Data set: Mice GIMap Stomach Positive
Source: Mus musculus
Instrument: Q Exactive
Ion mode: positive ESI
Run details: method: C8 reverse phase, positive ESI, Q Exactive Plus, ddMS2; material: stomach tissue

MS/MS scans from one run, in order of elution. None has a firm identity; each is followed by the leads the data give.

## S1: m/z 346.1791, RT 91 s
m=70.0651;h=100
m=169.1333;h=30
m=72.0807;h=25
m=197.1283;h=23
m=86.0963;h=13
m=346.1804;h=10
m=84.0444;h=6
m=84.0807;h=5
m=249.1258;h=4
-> Likely Pro-Val-Met, CSCCC(NC(=O)C(NC(=O)C1CCCN1)C(C)C)C(=O)O or a close isomer (C15H27N3O4S, [M+H]+). Class: Carboxylic acids and derivatives.
Ranked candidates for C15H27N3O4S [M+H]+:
- Pro-Val-Met, CSCCC(NC(=O)C(NC(=O)C1CCCN1)C(C)C)C(=O)O: 0.72
- not listed: 0.28
Fragment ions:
- 70.0651: C4H8N+
- 72.0807: C4H10N+
- 84.0444: C4H6NO+
- 84.0807: C5H10N+
- 86.0963: C5H12N+
- 169.1333: C9H17N2O+
- 197.1283: C10H17N2O2+
- 249.1258: C10H21N2O3S+ loss of C5H7NO
- 346.1804: C15H28N3O4S+ (precursor)

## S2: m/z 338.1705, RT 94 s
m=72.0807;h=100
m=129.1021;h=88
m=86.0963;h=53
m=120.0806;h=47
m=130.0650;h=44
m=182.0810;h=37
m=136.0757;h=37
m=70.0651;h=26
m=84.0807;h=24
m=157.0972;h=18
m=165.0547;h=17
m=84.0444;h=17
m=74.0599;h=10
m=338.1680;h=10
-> Tentatively Val-Gly-Tyr, CC(C)C(N)C(=O)NCC(=O)NC(Cc1ccc(O)cc1)C(=O)O or a related isomer (C16H23N3O5, [M+H]+).
Ranked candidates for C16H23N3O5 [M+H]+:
- Val-Gly-Tyr, CC(C)C(N)C(=O)NCC(=O)NC(Cc1ccc(O)cc1)C(=O)O: 0.34
- Gly-Val-Tyr, CC(C)C(NC(=O)CN)C(=O)NC(Cc1ccc(O)cc1)C(=O)O: 0.08
- not listed: 0.58
Fragment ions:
- 70.0651: C4H8N+
- 72.0807: C4H10N+
- 74.0599: C3H8NO+
- 84.0444: C4H6NO+
- 84.0807: C5H10N+
- 86.0963: C5H12N+
- 120.0806: C8H10N+
- 129.1021: C6H13N2O+
- 130.0650: C9H8N+
- 136.0757: C8H10NO+
- 157.0972: C7H13N2O2+
- 165.0547: C9H9O3+
- 182.0810: C9H12NO3+
- 338.1680: C16H24N3O5+ (precursor)

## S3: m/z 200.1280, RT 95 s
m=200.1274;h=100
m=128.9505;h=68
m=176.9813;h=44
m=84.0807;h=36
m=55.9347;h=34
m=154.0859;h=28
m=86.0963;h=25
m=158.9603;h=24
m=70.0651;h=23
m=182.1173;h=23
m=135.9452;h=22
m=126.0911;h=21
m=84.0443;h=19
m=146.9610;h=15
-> Ion formula probably C10H18NO3+. A better scan would help confirm this.
Fragment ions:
- 70.0651: C4H8N+
- 84.0443: C4H6NO+
- 84.0807: C5H10N+
- 86.0963: C5H12N+
- 126.0911: C7H12NO+ loss of C3H6O2
- 154.0859: C8H12NO2+ loss of C2H6O
- 182.1173: C10H16NO2+ loss of H2O
- 200.1274: C10H18NO3+ (precursor)

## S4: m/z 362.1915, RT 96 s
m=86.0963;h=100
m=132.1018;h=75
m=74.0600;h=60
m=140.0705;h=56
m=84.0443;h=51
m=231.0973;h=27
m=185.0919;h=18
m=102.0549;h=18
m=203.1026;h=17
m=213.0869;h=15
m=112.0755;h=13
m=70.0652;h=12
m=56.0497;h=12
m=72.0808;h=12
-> Tentatively Thr-Glu-Ile, CCC(C)C(NC(=O)C(CCC(=O)O)NC(=O)C(N)C(C)O)C(=O)O or a related isomer (C15H27N3O7, [M+H]+). Class: Polypeptides.
Ranked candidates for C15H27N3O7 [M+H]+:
- Thr-Glu-Leu, CC(C)CC(NC(=O)C(CCC(=O)O)NC(=O)C(N)C(C)O)C(=O)O: 0.25
- Thr-Glu-Ile, CCC(C)C(NC(=O)C(CCC(=O)O)NC(=O)C(N)C(C)O)C(=O)O: 0.09
- not listed: 0.66
Fragment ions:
- 56.0497: C3H6N+
- 70.0652: C4H8N+
- 72.0808: C4H10N+
- 74.0600: C3H8NO+
- 84.0443: C4H6NO+
- 86.0963: C5H12N+
- 102.0549: C4H8NO2+
- 112.0755: C6H10NO+
- 132.1018: C6H14NO2+
- 140.0705: C7H10NO2+
- 185.0919: C8H13N2O3+
- 203.1026: C8H15N2O4+
- 213.0869: C9H13N2O4+
- 231.0973: C9H15N2O5+

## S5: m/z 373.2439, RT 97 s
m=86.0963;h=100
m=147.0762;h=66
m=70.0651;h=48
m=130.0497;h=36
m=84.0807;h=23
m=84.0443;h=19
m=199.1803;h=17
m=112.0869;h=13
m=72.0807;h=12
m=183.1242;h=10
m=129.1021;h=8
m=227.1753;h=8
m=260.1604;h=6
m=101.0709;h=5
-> Tentatively Ile-Ile-Gln, CCC(C)C(N)C(=O)NC(C(=O)NC(CCC(N)=O)C(=O)O)C(C)CC or a related isomer (C17H32N4O5, [M+H]+).
Ranked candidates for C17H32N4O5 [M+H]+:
- Ile-Ile-Gln, CCC(C)C(N)C(=O)NC(C(=O)NC(CCC(N)=O)C(=O)O)C(C)CC: 0.16
- Ile-Leu-Gln, CCC(C)C(N)C(=O)NC(CC(C)C)C(=O)NC(CCC(N)=O)C(=O)O: 0.05
- Leu-Ile-Gln, CCC(C)C(NC(=O)C(N)CC(C)C)C(=O)NC(CCC(N)=O)C(=O)O: 0.04
- Leu-Leu-Gln, CC(C)CC(N)C(=O)NC(CC(C)C)C(=O)NC(CCC(N)=O)C(=O)O: 0.04
- not listed: 0.71
Fragment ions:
- 70.0651: C4H8N+
- 72.0807: C4H10N+
- 84.0443: C4H6NO+
- 84.0807: C5H10N+
- 86.0963: C5H12N+
- 101.0709: C4H9N2O+
- 112.0869: C5H10N3+
- 129.1021: C6H13N2O+
- 130.0497: C5H8NO3+
- 147.0762: C5H11N2O3+
- 183.1242: C8H15N4O+
- 199.1803: C11H23N2O+
- 227.1753: C12H23N2O2+
- 260.1604: C11H22N3O4+

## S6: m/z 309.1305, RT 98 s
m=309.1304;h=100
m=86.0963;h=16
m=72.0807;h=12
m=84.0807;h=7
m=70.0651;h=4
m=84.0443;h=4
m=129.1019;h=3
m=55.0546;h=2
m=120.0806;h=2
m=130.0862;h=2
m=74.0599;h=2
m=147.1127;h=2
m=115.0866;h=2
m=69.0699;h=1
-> Low-mass fragments fit 147.1127 C6H15N2O2+, 130.0862 C6H12NO2+, 129.1019 C6H13N2O+, 120.0806 C8H10N+, 115.0866 C5H11N2O+, 86.0963 C5H12N+, 84.0807 C5H10N+, 84.0443 C4H6NO+, 74.0599 C3H8NO+, 72.0807 C4H10N+, 70.0651 C4H8N+, 69.0699 C5H9+, 55.0546 C4H7+. Commonly read as 86.0963 (leucine or isoleucine immonium), 84.0807 (lysine or pipecolate immonium), 84.0443 (glutamate or glutamine fragment), though other structures fit. Formula candidates: C12H17N6O4+ (91% of fragment height). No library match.

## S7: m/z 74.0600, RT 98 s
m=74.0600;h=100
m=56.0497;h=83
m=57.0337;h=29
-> Composition C3H8NO+; not identified further. Possibly formed in the source.
Fragment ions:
- 56.0497: C3H6N+ loss of H2O
- 57.0337: C3H5O+ loss of NH3
- 74.0600: C3H8NO+ (precursor)

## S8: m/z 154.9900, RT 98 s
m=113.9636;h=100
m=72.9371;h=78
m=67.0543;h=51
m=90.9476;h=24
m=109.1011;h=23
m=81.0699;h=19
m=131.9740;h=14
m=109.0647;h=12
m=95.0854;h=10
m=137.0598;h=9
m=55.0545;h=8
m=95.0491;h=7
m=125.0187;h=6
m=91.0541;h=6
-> Probably not a sample metabolite as such: iron adduct ion, FeC4H7N2O+.

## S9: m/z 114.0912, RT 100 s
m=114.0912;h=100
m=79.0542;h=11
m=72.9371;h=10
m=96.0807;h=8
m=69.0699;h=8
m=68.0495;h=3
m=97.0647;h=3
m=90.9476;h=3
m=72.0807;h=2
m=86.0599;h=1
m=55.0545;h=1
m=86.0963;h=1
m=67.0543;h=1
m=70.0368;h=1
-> [M+H]+ of C6H11NO; best candidate, uncertain: Caprolactam, OC1=NCCCCC1.
Ranked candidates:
- Caprolactam, OC1=NCCCCC1 as [M+H]+: 0.53
- Aminocaproic acid, NCCCCCC(=O)O as [M+H-H2O]+: 0.04
- not listed: 0.43
Fragment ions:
- 55.0545: C4H7+ loss of C2H5NO
- 67.0543: C5H7+ loss of CH5NO
- 68.0495: C4H6N+ loss of C2H6O
- 69.0699: C5H9+ loss of CH3NO
- 72.0807: C4H10N+ loss of C2H2O
- 79.0542: C6H7+ loss of H2O + NH3
- 86.0599: C4H8NO+ loss of C2H4
- 86.0963: C5H12N+ loss of CO
- 96.0807: C6H10N+ loss of H2O
- 97.0647: C6H9O+ loss of NH3
- 114.0912: C6H12NO+ (precursor)

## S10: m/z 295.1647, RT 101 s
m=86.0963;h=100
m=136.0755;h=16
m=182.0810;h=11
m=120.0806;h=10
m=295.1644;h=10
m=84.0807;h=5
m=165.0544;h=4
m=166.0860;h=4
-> Tentatively H-Leu-Tyr-OH, CC(C)CC(N)C(=O)NC(Cc1ccc(O)cc1)C(=O)O or a related isomer (C15H22N2O4, [M+H]+). Class: Carboxylic acids and derivatives.
Ranked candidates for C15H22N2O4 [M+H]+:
- H-Leu-Tyr-OH, CC(C)CC(N)C(=O)NC(Cc1ccc(O)cc1)C(=O)O: 0.55
- Ile-Tyr, CCC(C)C(N)C(=O)NC(Cc1ccc(O)cc1)C(=O)O: 0.11
- not listed: 0.34
Fragment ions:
- 84.0807: C5H10N+
- 86.0963: C5H12N+
- 120.0806: C8H10N+
- 136.0755: C8H10NO+
- 165.0544: C9H9O3+
- 166.0860: C9H12NO2+
- 182.0810: C9H12NO3+
- 295.1644: C15H23N2O4+ (precursor)

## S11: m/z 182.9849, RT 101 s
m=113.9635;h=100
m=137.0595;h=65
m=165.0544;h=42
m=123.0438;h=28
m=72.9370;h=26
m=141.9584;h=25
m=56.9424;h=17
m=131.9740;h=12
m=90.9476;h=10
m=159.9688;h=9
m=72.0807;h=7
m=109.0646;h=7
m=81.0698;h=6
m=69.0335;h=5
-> Reads as inorganic or metal-containing ion.

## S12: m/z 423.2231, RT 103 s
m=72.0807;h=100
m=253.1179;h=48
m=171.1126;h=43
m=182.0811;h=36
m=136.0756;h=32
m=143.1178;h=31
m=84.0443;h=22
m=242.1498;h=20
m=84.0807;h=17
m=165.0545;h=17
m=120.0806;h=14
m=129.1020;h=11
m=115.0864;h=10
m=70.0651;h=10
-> Likely CC(NC(=O)C(C)NC(=O)C(N)C(C)C)C(=O)NC(Cc1ccc(O)cc1)C(=O)O or a close isomer (C20H30N4O6, [M+H]+). Class: Polypeptides.
Ranked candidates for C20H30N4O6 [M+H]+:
- CC(NC(=O)C(C)NC(=O)C(N)C(C)C)C(=O)NC(Cc1ccc(O)cc1)C(=O)O: 0.77
- not listed: 0.23
Fragment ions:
- 70.0651: C4H8N+
- 72.0807: C4H10N+
- 84.0443: C4H6NO+
- 84.0807: C5H10N+
- 115.0864: C5H11N2O+
- 120.0806: C8H10N+
- 129.1020: C6H13N2O+
- 136.0756: C8H10NO+
- 143.1178: C7H15N2O+
- 165.0545: C9H9O3+
- 171.1126: C8H15N2O2+
- 182.0811: C9H12NO3+
- 242.1498: C11H20N3O3+
- 253.1179: C12H17N2O4+

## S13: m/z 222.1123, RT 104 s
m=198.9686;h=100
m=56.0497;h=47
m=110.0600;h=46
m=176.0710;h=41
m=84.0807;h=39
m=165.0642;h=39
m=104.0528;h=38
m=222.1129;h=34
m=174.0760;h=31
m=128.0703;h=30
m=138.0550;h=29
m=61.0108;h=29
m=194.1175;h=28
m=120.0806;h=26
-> Ion formula probably C12H16NO3+. A better scan would help confirm this.
Fragment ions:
- 56.0497: C3H6N+
- 84.0807: C5H10N+
- 110.0600: C6H8NO+
- 120.0806: C8H10N+
- 128.0703: C6H10NO2+ loss of C6H6O
- 138.0550: C7H8NO2+ loss of C5H8O
- 176.0710: C10H10NO2+ loss of C2H6O
- 194.1175: C11H16NO2+ loss of CO
- 222.1129: C12H16NO3+ (precursor)

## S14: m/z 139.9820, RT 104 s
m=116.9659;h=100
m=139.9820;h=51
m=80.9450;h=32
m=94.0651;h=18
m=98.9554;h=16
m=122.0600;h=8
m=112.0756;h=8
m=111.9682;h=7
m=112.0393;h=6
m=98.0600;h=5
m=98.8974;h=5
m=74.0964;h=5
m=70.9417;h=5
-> Reads as inorganic or metal-containing ion.

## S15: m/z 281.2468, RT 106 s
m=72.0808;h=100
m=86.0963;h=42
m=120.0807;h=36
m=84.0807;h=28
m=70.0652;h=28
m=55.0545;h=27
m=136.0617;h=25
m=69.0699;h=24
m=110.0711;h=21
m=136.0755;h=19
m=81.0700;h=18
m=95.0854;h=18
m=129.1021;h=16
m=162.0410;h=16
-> Low-mass fragments fit 95.0854 C7H11+, 81.0700 C6H9+, 72.0808 C4H10N+, 70.0652 C4H8N+, 69.0699 C5H9+, 55.0545 C4H7+. Commonly read as 70.0652 (proline immonium), though other structures fit. Formula: undetermined. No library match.
